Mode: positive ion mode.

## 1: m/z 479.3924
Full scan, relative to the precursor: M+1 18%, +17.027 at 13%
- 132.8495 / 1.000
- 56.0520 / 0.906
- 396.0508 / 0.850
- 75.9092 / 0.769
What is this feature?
Tentative composition C29H52NO4+. The selected precursor is its M+1 isotope peak. Elutes at 20.5 min. Collision energy 23.

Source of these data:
Organism or sample type: Homo sapiens
Instrument: Thermo Orbitrap Exploris 240
Study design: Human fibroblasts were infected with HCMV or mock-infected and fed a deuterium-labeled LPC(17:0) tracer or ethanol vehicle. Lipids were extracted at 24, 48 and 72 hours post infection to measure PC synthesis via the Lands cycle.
Strain: HFF-hTERT fibroblasts
Treatment: HCMV infection (TB40/E-GFP)
Material: cultured fibroblast cells
Time: 24 hours post infection
Sample: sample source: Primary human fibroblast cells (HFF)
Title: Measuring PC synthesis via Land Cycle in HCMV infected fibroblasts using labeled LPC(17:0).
